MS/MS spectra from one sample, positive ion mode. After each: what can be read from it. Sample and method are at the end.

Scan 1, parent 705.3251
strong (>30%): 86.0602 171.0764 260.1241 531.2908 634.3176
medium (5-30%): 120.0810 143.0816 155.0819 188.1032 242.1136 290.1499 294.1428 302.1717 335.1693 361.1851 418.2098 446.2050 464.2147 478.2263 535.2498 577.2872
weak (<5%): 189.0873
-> Fragments with one fitting formula: 171.0764 C7H11N2O3+, 155.0819 C7H11N2O2+, 143.0816 C6H11N2O2+, 120.0810 C8H10N+, 86.0602 C4H8NO+. Observed at 2.0 min.

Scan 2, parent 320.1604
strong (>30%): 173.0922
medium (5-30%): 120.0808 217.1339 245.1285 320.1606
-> [M+H]+ of C16H21N3O4; probably Phe-Pro-Gly, NC(Cc1ccccc1)C(=O)N1CCCC1C(=O)NCC(=O)O or a near isomer. Class: Carboxylic acids and derivatives. Observed at 1.6 min.
Possible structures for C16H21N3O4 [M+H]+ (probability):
Phe-Pro-Gly, NC(Cc1ccccc1)C(=O)N1CCCC1C(=O)NCC(=O)O (0.81)
other (0.19)
Annotated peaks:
120.0808 = C8H10N+
173.0922 = C7H13N2O3+
217.1339 = C13H17N2O+
245.1285 = C14H17N2O2+ (loss of C2H5NO2)
320.1606 = C16H22N3O4+ (precursor)

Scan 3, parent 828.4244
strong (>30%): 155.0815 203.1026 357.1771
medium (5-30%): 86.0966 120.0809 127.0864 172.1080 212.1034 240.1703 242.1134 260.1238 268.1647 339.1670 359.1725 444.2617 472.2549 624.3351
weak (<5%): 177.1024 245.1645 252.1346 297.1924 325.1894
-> C39H58N9O11+; most likely C39H57N9O11 as [M+H]+. No structure assigned. Observed at 2.7 min.
Annotated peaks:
86.0966 = C5H12N+
120.0809 = C8H10N+
127.0864 = C6H11N2O+
155.0815 = C7H11N2O2+
172.1080 = C7H14N3O2+
203.1026 = C8H15N2O4+
212.1034 = C9H14N3O3+
240.1703 = C12H22N3O2+
242.1134 = C10H16N3O4+
260.1238 = C10H18N3O5+
357.1771 = C15H25N4O6+
624.3351 = C28H46N7O9+

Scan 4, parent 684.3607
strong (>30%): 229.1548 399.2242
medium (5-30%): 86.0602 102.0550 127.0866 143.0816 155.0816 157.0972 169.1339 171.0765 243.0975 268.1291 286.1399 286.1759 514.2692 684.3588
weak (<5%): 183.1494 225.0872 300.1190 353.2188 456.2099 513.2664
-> Tentative formulas, best first: C35H50N5O9+ (score 0.36, explains 97%). Fragments with one fitting formula: 171.0765 C7H11N2O3+, 169.1339 C9H17N2O+, 157.0972 C7H13N2O2+, 155.0816 C7H11N2O2+, 143.0816 C6H11N2O2+, 127.0866 C6H11N2O+, 102.0550 C4H8NO2+, 86.0602 C4H8NO+. Observed at 2.0 min.

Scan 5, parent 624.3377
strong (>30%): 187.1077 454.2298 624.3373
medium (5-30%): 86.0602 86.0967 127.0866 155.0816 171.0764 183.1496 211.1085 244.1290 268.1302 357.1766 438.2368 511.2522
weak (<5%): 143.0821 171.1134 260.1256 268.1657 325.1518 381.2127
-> C28H46N7O9+; most likely C28H45N7O9 as [M+H]+. No structure assigned. Observed at 1.8 min.
Annotated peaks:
86.0602 = C4H8NO+
86.0967 = C5H12N+
127.0866 = C6H11N2O+
143.0821 = C6H11N2O2+
155.0816 = C7H11N2O2+
171.0764 = C7H11N2O3+
183.1496 = C10H19N2O+
187.1077 = C8H15N2O3+
211.1085 = C10H15N2O3+
244.1290 = C10H18N3O4+
357.1766 = C15H25N4O6+
438.2368 = C22H34N2O7+•
454.2298 = C20H32N5O7+
511.2522 = C22H35N6O8+
624.3373 = C28H46N7O9+ (precursor)

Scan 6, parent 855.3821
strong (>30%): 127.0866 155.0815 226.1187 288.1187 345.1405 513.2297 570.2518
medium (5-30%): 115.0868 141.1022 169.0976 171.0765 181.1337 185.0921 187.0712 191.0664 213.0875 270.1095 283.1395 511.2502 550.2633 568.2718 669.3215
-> Fragments with one fitting formula: 171.0765 C7H11N2O3+, 169.0976 C8H13N2O2+, 155.0815 C7H11N2O2+, 141.1022 C7H13N2O+, 127.0866 C6H11N2O+, 115.0868 C5H11N2O+. Observed at 1.6 min.

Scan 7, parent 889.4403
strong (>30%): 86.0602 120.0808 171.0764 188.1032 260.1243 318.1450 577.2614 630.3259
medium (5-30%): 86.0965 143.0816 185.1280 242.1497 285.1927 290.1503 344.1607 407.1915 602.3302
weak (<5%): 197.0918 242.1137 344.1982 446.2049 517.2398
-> Best ion formula, uncertain: C40H61N10O13+. Observed at 2.3 min.
Annotated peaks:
86.0602 = C4H8NO+
86.0965 = C5H12N+
120.0808 = C8H10N+
143.0816 = C6H11N2O2+
171.0764 = C7H11N2O3+
185.1280 = C9H17N2O2+
188.1032 = C7H14N3O3+
197.0918 = C9H13N2O3+
242.1137 = C10H16N3O4+
242.1497 = C11H20N3O3+
260.1243 = C10H18N3O5+
285.1927 = C13H25N4O3+
290.1503 = C15H20N3O3+
318.1450 = C16H20N3O4+
344.1607 = C18H22N3O4+

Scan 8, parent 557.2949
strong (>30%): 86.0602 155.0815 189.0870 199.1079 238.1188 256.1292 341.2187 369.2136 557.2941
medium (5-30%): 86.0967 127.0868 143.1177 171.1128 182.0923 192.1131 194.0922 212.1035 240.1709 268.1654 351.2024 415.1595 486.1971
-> Tentative formulas, best first: C27H42N4NaO7+ (score 0.08, explains 96%). Fragments with one fitting formula: 171.1128 C8H15N2O2+, 155.0815 C7H11N2O2+, 143.1177 C7H15N2O+, 127.0868 C6H11N2O+, 86.0967 C5H12N+, 86.0602 C4H8NO+. Commonly read as 86.0967 (leucine or isoleucine immonium), though other structures fit. Observed at 1.7 min.

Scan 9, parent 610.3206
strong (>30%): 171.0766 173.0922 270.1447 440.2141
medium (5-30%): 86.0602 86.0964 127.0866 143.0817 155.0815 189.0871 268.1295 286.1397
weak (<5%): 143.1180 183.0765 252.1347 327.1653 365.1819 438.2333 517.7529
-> Best ion formula, uncertain: C27H44N7O9+. Observed at 1.9 min.
Annotated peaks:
86.0602 = C4H8NO+
86.0964 = C5H12N+
127.0866 = C6H11N2O+
143.0817 = C6H11N2O2+
143.1180 = C7H15N2O+
155.0815 = C7H11N2O2+
171.0766 = C7H11N2O3+
173.0922 = C7H13N2O3+
189.0871 = C7H13N2O4+
268.1295 = C12H18N3O4+
270.1447 = C12H20N3O4+
286.1397 = C12H20N3O5+
440.2141 = C19H30N5O7+

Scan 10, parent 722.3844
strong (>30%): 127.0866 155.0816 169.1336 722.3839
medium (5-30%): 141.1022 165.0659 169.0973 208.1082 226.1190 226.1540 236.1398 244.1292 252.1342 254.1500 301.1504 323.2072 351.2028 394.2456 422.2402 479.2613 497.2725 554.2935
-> C32H52N9O10+; most likely C32H51N9O10 as [M+H]+. No structure assigned. Observed at 1.7 min.
Annotated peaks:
127.0866 = C6H11N2O+
141.1022 = C7H13N2O+
155.0816 = C7H11N2O2+
165.0659 = C8H9N2O2+
169.0973 = C8H13N2O2+
169.1336 = C9H17N2O+
208.1082 = C10H14N3O2+
226.1190 = C10H16N3O3+
226.1540 = C9H18N6O+•
236.1398 = C12H18N3O2+
244.1292 = C10H18N3O4+
252.1342 = C12H18N3O3+
254.1500 = C12H20N3O3+
351.2028 = C17H27N4O4+
497.2725 = C22H37N6O7+
554.2935 = C24H40N7O8+
722.3839 = C32H52N9O10+ (precursor)

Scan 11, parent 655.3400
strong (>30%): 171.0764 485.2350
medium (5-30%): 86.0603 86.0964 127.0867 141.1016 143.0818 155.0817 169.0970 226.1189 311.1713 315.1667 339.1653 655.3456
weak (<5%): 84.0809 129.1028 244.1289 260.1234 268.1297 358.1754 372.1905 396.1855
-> C28H47N8O10+; most likely C28H46N8O10 as [M+H]+. No structure assigned. Observed at 1.9 min.
Annotated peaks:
86.0603 = C4H8NO+
86.0964 = C5H12N+
127.0867 = C6H11N2O+
141.1016 = C7H13N2O+
143.0818 = C6H11N2O2+
155.0817 = C7H11N2O2+
169.0970 = C8H13N2O2+
171.0764 = C7H11N2O3+
226.1189 = C10H16N3O3+
244.1289 = C10H18N3O4+
311.1713 = C14H23N4O4+
339.1653 = C14H27O9+
485.2350 = C20H33N6O8+
655.3456 = C28H47N8O10+ (precursor)

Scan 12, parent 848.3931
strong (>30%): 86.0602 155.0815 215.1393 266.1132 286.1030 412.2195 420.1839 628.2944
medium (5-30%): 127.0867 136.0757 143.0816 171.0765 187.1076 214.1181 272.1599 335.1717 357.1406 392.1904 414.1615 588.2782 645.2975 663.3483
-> Fragments with one fitting formula: 171.0765 C7H11N2O3+, 155.0815 C7H11N2O2+, 143.0816 C6H11N2O2+, 136.0757 C8H10NO+, 127.0867 C6H11N2O+, 86.0602 C4H8NO+. Commonly read as 136.0757 (tyrosine immonium), though other structures fit. Observed at 1.9 min.

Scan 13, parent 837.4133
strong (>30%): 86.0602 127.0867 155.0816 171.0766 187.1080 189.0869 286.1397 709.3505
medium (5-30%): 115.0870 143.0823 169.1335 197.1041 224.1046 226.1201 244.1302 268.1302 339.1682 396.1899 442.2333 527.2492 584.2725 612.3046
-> C36H57N10O13+; most likely C36H56N10O13 as [M+H]+. No structure assigned. This scan alone may not settle the call. Observed at 1.6 min.
Annotated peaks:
86.0602 = C4H8NO+
115.0870 = C5H11N2O+
127.0867 = C6H11N2O+
143.0823 = C6H11N2O2+
155.0816 = C7H11N2O2+
169.1335 = C9H17N2O+
171.0766 = C7H11N2O3+
187.1080 = C8H15N2O3+
189.0869 = C7H13N2O4+
197.1041 = C8H13N4O2+
224.1046 = C12H16O4+•
226.1201 = C12H18O4+•
286.1397 = C12H20N3O5+
339.1682 = C16H19N8O+
396.1899 = C18H22N9O2+
442.2333 = C24H32N3O5+
584.2725 = C29H38N5O8+
709.3505 = C31H49N8O11+

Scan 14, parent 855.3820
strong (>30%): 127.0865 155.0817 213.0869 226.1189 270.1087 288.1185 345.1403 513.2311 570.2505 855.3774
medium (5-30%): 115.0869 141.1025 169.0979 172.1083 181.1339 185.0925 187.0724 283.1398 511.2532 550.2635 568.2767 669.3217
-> Fragments with one fitting formula: 172.1083 C7H14N3O2+, 155.0817 C7H11N2O2+, 141.1025 C7H13N2O+, 127.0865 C6H11N2O+, 115.0869 C5H11N2O+. Observed at 1.6 min.

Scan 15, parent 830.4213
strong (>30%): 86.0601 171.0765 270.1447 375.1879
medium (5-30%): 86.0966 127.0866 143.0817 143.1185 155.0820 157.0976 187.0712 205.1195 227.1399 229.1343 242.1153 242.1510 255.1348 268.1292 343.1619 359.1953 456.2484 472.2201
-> Fragments with one fitting formula: 171.0765 C7H11N2O3+, 157.0976 C7H13N2O2+, 155.0820 C7H11N2O2+, 143.1185 C7H15N2O+, 143.0817 C6H11N2O2+, 127.0866 C6H11N2O+, 86.0966 C5H12N+, 86.0601 C4H8NO+. Commonly read as 86.0966 (leucine or isoleucine immonium), though other structures fit. Observed at 2.3 min.

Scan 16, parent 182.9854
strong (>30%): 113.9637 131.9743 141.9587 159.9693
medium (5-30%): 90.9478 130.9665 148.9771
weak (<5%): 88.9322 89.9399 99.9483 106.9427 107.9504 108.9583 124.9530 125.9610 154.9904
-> Reads as inorganic or metal-containing ion. Observed at 2.7 min.

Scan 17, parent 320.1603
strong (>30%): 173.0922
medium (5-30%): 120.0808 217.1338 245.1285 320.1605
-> [M+H]+ of C16H21N3O4; probably Phe-Pro-Gly, NC(Cc1ccccc1)C(=O)N1CCCC1C(=O)NCC(=O)O or a near isomer. Observed at 1.7 min.
Possible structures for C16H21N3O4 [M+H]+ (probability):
Phe-Pro-Gly, NC(Cc1ccccc1)C(=O)N1CCCC1C(=O)NCC(=O)O (0.81)
other (0.19)
Annotated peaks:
120.0808 = C8H10N+
173.0922 = C7H13N2O3+
217.1338 = C13H17N2O+
245.1285 = C14H17N2O2+ (loss of C2H5NO2)
320.1605 = C16H22N3O4+ (precursor)

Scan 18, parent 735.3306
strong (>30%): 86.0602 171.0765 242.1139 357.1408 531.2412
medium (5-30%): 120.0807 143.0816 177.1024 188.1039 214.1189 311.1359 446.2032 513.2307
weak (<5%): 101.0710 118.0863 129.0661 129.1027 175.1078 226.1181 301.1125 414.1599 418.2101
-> C32H47N8O12+; most likely C32H46N8O12 as [M+H]+. No structure assigned. Observed at 2.2 min.
Possible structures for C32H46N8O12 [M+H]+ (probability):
CC(NC(=O)CNC(=O)C1CC(O)CN1C(=O)C(Cc1ccccc1)NC(=O)CN)C(=O)NC(CC(=O)O)C(=O)NCC(=O)NC(C(=O)O)C(C)C (in silico) (0.14)
other (0.86)
Annotated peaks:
86.0602 = C4H8NO+
120.0807 = C8H10N+
143.0816 = C6H11N2O2+
171.0765 = C7H11N2O3+
177.1024 = C10H13N2O+
188.1039 = C7H14N3O3+
214.1189 = C9H16N3O3+
242.1139 = C10H16N3O4+
513.2307 = C21H33N6O9+
531.2412 = C21H35N6O10+

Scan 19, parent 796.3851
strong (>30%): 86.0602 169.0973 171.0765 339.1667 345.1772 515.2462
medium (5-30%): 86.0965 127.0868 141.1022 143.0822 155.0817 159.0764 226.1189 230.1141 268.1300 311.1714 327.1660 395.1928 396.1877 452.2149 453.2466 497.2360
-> Best ion formula, uncertain: C34H54N9O13+. Observed at 2.1 min.
Annotated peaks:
86.0602 = C4H8NO+
86.0965 = C5H12N+
127.0868 = C6H11N2O+
141.1022 = C7H13N2O+
143.0822 = C6H11N2O2+
155.0817 = C7H11N2O2+
159.0764 = C6H11N2O3+
169.0973 = C8H13N2O2+
171.0765 = C7H11N2O3+
226.1189 = C10H16N3O3+
311.1714 = C14H23N4O4+
453.2466 = C20H33N6O6+

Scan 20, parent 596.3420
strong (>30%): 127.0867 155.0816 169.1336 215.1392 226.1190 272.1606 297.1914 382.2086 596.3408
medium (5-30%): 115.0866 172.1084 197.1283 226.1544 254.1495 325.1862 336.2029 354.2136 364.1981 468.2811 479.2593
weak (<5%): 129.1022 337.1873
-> C27H46N7O8+; most likely C27H45N7O8 as [M+H]+. No structure assigned. Class: Polypeptides. Observed at 2.0 min.
Annotated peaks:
115.0866 = C5H11N2O+
127.0867 = C6H11N2O+
129.1022 = C6H13N2O+
155.0816 = C7H11N2O2+
169.1336 = C9H17N2O+
172.1084 = C7H14N3O2+
197.1283 = C10H17N2O2+
215.1392 = C10H19N2O3+
226.1190 = C10H16N3O3+
226.1544 = C11H20N3O2+
254.1495 = C12H20N3O3+
272.1606 = C12H22N3O4+
337.1873 = C16H25N4O4+
364.1981 = C17H26N5O4+
382.2086 = C17H28N5O5+
468.2811 = C22H38N5O6+
596.3408 = C27H46N7O8+ (precursor)

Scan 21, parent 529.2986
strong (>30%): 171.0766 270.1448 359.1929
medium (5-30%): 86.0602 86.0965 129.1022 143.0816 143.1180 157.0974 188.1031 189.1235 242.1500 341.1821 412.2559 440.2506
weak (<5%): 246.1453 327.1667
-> C23H41N6O8+; most likely C23H40N6O8 as [M+H]+. No structure assigned. Observed at 2.0 min.
Annotated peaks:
86.0602 = C4H8NO+
86.0965 = C5H12N+
129.1022 = C6H13N2O+
143.0816 = C6H11N2O2+
143.1180 = C7H15N2O+
157.0974 = C7H13N2O2+
171.0766 = C7H11N2O3+
188.1031 = C7H14N3O3+
189.1235 = C8H17N2O3+
242.1500 = C11H20N3O3+
270.1448 = C12H20N3O4+
341.1821 = C15H25N4O5+
359.1929 = C15H27N4O6+
412.2559 = C19H34N5O5+
440.2506 = C20H34N5O6+ (loss of C3H7NO2)

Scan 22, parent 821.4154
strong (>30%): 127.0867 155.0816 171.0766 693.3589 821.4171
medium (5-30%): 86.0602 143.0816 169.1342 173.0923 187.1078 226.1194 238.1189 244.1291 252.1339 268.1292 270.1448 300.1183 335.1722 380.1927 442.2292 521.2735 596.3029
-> C36H57N10O12+; most likely C36H56N10O12 as [M+H]+. No structure assigned. Observed at 1.7 min.
Possible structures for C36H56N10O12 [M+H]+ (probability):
CC(N)C(=O)NCC(=O)N1CCCC1C(=O)N1CCCC1C(=O)NCC(=O)N1CCCC1C(=O)NC(C(=O)NCC(=O)N1CCCC1C(=O)NC(C)C(=O)O)C(C)O (in silico) (0.11)
other (0.89)
Annotated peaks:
86.0602 = C4H8NO+
127.0867 = C6H11N2O+
143.0816 = C6H11N2O2+
155.0816 = C7H11N2O2+
169.1342 = C9H17N2O+
171.0766 = C7H11N2O3+
173.0923 = C7H13N2O3+
187.1078 = C8H15N2O3+
226.1194 = C10H16N3O3+
238.1189 = C11H16N3O3+
244.1291 = C10H18N3O4+
252.1339 = C12H18N3O3+
268.1292 = C12H18N3O4+
270.1448 = C12H20N3O4+
300.1183 = C12H18N3O6+
821.4171 = C36H57N10O12+ (precursor)

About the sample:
Sample origin: Pseudomonas chlororaphis and Bacillus amyloliquefaciens
Mass spectrometer: Q Exactive
Strain: PCL1606
Medium: King's B agar
Time: 24 h
Treatment: co-culture with wild-type Bacillus
Genotype: wild type
Dataset: PCL1606-amyloliquefaciens defin
Tags: bacterial interactions
